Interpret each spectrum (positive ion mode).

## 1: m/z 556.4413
89.0607=0.069 [C4H9O2+]|104.1078=0.006|133.0856=0.129 [C6H13O3+]|177.1114=0.079 [C8H17O4+]|184.0738=0.005|221.1383=0.023 [C10H21O5+]
239.1488=0.005|265.1642=0.013|283.1753=0.017|327.2011=0.025 [C14H31O8+]|353.2199=0.006|370.0448=0.006
371.2278=0.504 [C16H35O9+]|480.3379=0.005|497.3452=0.016|498.3438=0.063|526.3010=0.019|539.4139=0.075 [C28H59O9+ loss of NH3]
554.6607=0.015|556.4418=1.000 [C28H62NO9+ (precursor)]
-> [M+NH4]+ of C28H58O9; probably Octaethylene glycol monododecyl ether, CCCCCCCCCCCCOCCOCCOCCOCCOCCOCCOCCOCCO or a near isomer. Class: Organooxygen compounds. (p = 0.71). Retention time: 1.6 min.
Chance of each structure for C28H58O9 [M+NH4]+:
- 0.71 Octaethylene glycol monododecyl ether, CCCCCCCCCCCCOCCOCCOCCOCCOCCOCCOCCOCCO
- 0.29 not listed

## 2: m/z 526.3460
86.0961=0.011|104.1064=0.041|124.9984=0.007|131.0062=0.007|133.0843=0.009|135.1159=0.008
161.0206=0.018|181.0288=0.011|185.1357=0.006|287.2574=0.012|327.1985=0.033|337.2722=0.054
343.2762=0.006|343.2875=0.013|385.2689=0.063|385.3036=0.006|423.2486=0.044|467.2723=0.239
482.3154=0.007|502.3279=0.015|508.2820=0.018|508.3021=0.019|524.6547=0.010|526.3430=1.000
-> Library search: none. Formula: undetermined. Losses from the precursor: C3H9N to 467.2723. Fragments with one fitting formula: 104.1064 C5H14NO+. Often a marker: 104.1064 (choline); isomers are possible. Retention time: 1.3 min.

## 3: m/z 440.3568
57.0761=0.010|59.0624=0.021|71.0907=0.012|85.1013=0.017|89.0605=0.108 [C4H9O2+]|133.0667=0.016
133.0843=0.093|149.0219=0.033|177.1039=0.070|221.1386=0.020|229.2009=0.007|283.1758=0.249 [C12H27O7+]
317.2666=0.008|405.3480=0.037|423.2393=0.056|423.2714=0.047|423.3330=0.652 [C22H47O7+ loss of NH3]|440.3582=1.000 [C22H50NO7+ (precursor)]
-> Tentatively CCCCCCCCCCOCCOCCOCCOCCOCCOCCO or a related isomer (C22H46O7, [M+NH4]+). Class: Organooxygen compounds. A better scan would help confirm this. (p = 0.54). Retention time: 1.2 min.
Chance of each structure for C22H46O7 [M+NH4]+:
- 0.54 CCCCCCCCCCOCCOCCOCCOCCOCCOCCO
- 0.04 CC(C)CCCCCCCOCCOCCOCCOCCOCCOCCO
- 0.42 not listed

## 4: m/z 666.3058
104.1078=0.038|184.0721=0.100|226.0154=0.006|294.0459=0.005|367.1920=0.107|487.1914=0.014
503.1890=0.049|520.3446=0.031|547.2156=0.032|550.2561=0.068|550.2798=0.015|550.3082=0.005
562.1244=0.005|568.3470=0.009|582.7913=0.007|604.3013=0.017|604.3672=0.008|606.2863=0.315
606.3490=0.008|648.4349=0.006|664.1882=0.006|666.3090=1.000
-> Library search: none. Formula: undetermined. Losses from the precursor: C2H4O2 to 606.2863. Fragments with one fitting formula: 104.1078 C5H14NO+. Retention time: 1.2 min.

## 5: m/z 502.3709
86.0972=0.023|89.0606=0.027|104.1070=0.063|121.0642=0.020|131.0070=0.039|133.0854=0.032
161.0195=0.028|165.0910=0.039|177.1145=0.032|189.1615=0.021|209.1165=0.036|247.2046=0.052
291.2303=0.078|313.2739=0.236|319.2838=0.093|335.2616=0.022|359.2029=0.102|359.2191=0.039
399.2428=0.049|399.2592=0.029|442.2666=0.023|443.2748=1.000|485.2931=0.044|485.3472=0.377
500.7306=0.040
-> Best ion formula, uncertain: C27H52NO7+. Retention time: 1.5 min.

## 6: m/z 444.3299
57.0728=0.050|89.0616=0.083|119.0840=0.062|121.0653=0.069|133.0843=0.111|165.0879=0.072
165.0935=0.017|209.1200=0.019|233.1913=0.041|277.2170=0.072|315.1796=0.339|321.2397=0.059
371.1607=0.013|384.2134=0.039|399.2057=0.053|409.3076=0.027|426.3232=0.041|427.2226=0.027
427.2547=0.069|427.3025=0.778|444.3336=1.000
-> Composition C24H46NO6+; not identified further. A better scan would help confirm this. Retention time: 1.2 min.

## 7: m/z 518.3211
86.0973=0.010|104.1076=0.045 [C5H14NO+]|146.9812=0.066 [C2H5NaO4P+]|313.2739=0.103 [C19H37O3+]|335.2538=0.007|415.2224=0.009
459.2483=0.562 [C21H41NaO7P+ loss of C3H9N]|518.3221=1.000 [C24H50NNaO7P+ (precursor)]
-> Tentatively the lipid LPC 16:0 (C24H50NO7P, [M+Na]+). (p = 0.63). Retention time: 1.5 min.

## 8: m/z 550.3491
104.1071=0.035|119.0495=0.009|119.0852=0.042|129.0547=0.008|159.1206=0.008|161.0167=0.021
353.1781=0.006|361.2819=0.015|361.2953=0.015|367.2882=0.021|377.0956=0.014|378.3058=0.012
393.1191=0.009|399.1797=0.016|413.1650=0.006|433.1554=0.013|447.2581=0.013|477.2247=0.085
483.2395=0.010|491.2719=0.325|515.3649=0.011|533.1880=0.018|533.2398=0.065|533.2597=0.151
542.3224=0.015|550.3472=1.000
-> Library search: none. Formula: undetermined. Fragments with one fitting formula: 119.0852 C9H11+, 104.1071 C5H14NO+. Retention time: 1.3 min.

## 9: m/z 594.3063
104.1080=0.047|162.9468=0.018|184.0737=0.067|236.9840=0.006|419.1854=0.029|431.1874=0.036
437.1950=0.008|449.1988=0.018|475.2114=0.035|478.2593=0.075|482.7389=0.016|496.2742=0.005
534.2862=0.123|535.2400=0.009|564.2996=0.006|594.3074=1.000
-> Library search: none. Ranked ion formulas (unconfirmed): C29H49NNaO8S+, score 0.40; C34H44NO8+, score 0.30. Losses from the precursor: C2H4O2 to 534.2862. Fragments with one fitting formula: 104.1080 C5H14NO+. Often a marker: 104.1080 (choline); isomers are possible. Retention time: 1.7 min.

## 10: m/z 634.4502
71.0873=0.007|89.0602=0.013 [C4H9O2+]|133.0861=0.024 [C6H13O3+]|165.0897=0.008|177.1132=0.017 [C8H17O4+]|221.1387=0.007
247.2050=0.017 [C17H27O+]|273.2173=0.007|291.2318=0.048 [C19H31O2+]|335.2648=0.014|403.2241=0.006|491.2836=0.018 [C24H43O10+]
499.1531=0.007|520.3711=0.010|521.3377=0.014|547.3543=0.005|558.1608=0.006|558.2958=0.006
573.3865=0.005|574.2770=0.026|574.3139=0.006|617.1824=0.186|617.4287=0.183 [C33H61O10+ loss of NH3]|632.4214=0.007
634.4506=1.000 [C33H64NO10+ (precursor)]
-> Composition C33H64NO10+; not identified further. Class: Phenol ethers. (p = 0.99). Retention time: 1.4 min.

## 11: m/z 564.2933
104.1081=0.025|119.0851=0.367 [C9H11+]|129.0526=0.019|133.0650=0.096 [C9H9O+]|184.0728=0.027|199.1136=0.018
243.0974=0.027|279.1255=0.140 [C18H17NO2+•]|337.0251=0.016|413.1944=0.119 [C24H29O6+]|427.1691=0.024|427.2079=0.042
482.7424=0.079|504.3490=0.019|506.3636=0.039|515.3168=0.062|529.2576=0.020|534.2855=0.153 [C32H40NO6+ loss of CH2O]
547.2288=0.027|547.2687=1.000 [C33H39O7+ loss of NH3]|547.3306=0.014|548.0093=0.054|564.2952=0.457 [C33H42NO7+ (precursor)]
-> Best ion formula, uncertain: C33H42NO7+. (p = 0.57). Retention time: 1.5 min.

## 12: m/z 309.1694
71.0865=0.019|99.0438=0.044 [C5H7O2+]|105.0714=0.023|119.0896=0.012|127.0708=0.012|133.0647=1.000 [C9H9O+]
144.0917=0.073|147.1205=0.040|151.1085=0.109|157.1019=0.041 [C12H13+]|159.0796=0.139|159.1001=0.042
159.1150=0.149|184.0758=0.030|187.1100=0.121|187.1291=0.030|201.0884=0.061|231.1025=0.727 [C14H15O3+ loss of C3H10O2]
239.1599=0.094|240.0928=0.034|249.1129=0.418 [C14H17O4+ loss of C3H8O]|291.2292=0.056|292.2598=0.094
-> Best ion formula, uncertain: C17H25O5+. A better scan would help confirm this. (p = 0.73). Retention time: 1.3 min.

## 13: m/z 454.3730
71.0874=0.013|85.1038=0.008|89.0611=0.086|104.1081=0.011|133.0854=0.154 [C6H13O3+]|141.0914=0.010
149.0257=0.053|177.1129=0.082 [C8H17O4+]|195.1246=0.016|221.1422=0.017|239.1553=0.007|243.2396=0.019
283.1753=0.651 [C12H27O7+]|419.2477=0.011|419.3048=0.020|419.3235=0.025|436.2890=0.029|437.2615=0.026
437.3491=0.326 [C23H49O7+ loss of NH3]|439.7405=0.007|454.3746=1.000 [C23H52NO7+ (precursor)]
-> Tentatively CCCCCCCCCCCOCCOCCOCCOCCOCCOCCO or a related isomer (C23H48O7, [M+NH4]+). Class: Organooxygen compounds. (p = 0.50). Retention time: 1.4 min.
Chance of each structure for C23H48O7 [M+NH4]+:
- 0.39 CCCCCCCCCCCOCCOCCOCCOCCOCCOCCO
- 0.03 CCCCCCCCCC(C)OCCOCCOCCOCCOCCOCCO (in silico)
- 0.58 not listed

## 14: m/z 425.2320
83.0504=0.135|85.0299=0.318|86.0293=0.076|99.0458=0.107|119.0846=0.081|133.0646=1.000 [C9H9O+]
135.0782=0.075|135.0903=0.038|141.0887=0.137|144.1030=0.178|153.1322=0.041|177.1260=0.066
233.1180=0.151 [C14H17O3+]|239.1452=0.153|261.0007=0.106|291.1604=0.681 [C17H23O4+]|291.1821=0.084|365.1838=0.095
408.3314=0.067|425.2336=0.476 [C26H33O5+ (precursor)]
-> Best ion formula, uncertain: C26H33O5+. A better scan would help confirm this. (p = 0.66). Retention time: 1.3 min.

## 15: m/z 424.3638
89.0602=0.169|133.0855=0.239|151.0958=0.030|177.1110=0.067|195.1227=0.032|221.1340=0.010
239.1482=1.000 [C10H23O6+]|407.3355=0.469 [C22H47O6+ loss of NH3]|424.3628=0.657 [C22H50NO6+ (precursor)]
-> [M+NH4]+ of C22H46O6; probably Laureth-5, CCCCCCCCCCCCOCCOCCOCCOCCOCCO or a near isomer. Class: Organooxygen compounds. (p = 0.78). Retention time: 1.8 min.
Chance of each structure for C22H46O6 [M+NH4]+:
- 0.78 Laureth-5, CCCCCCCCCCCCOCCOCCOCCOCCOCCO
- 0.04 CCCCCCCCCCC(C)OCCOCCOCCOCCOCCO
- 0.18 not listed

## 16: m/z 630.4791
89.0602=0.021 [C4H9O2+]|104.1073=0.011|133.0836=0.057|177.1119=0.031 [C8H17O4+]|184.0707=0.017|184.0788=0.006
199.2021=0.007|221.1398=0.024 [C10H21O5+]|234.1825=0.011|241.1067=0.005|243.2327=0.014 [C15H31O2+]|327.2156=0.013 [C18H31O5+]
371.2219=0.012|391.1885=0.005|459.2795=0.199 [C20H43O11+]|467.1841=0.047|479.1970=0.006|518.7343=0.026
518.7541=0.013|526.3229=0.012|544.3351=0.006|551.3218=0.006|557.1597=0.007|568.3184=0.013
570.2861=0.047|570.7941=0.017|571.3312=0.006|595.3436=0.006|613.4444=0.035|613.4638=0.028
630.4789=1.000 [C31H68NO11+ (precursor)]
-> Likely formula C31H64O11 ([M+NH4]+, ion C31H68NO11+). Class: Organooxygen compounds. (p = 0.89). Retention time: 1.2 min.
Chance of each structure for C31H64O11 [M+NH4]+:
- 0.30 CCCCCCCCCCCOCCOCCOCCOCCOCCOCCOCCOCCOCCOCCO
- 0.09 CCCCCC(CCCCC)OCCOCCOCCOCCOCCOCCOCCOCCOCCOCCO
- 0.05 CCCCCCCCCC(C)OCCOCCOCCOCCOCCOCCOCCOCCOCCOCCO (in silico)
- 0.56 not listed

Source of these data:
Source: Rattus norvegicus
Run details: time: 52 weeks of diet; genotype: low capacity runner; material: plasma; treatment: caloric restriction 40%; method: reversed phase LC-QTOF; feeding state: Fast
Data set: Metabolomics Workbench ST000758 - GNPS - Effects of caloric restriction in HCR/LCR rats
Keywords: Metabolomics Workbench, ST000758, MS analysis
MassIVE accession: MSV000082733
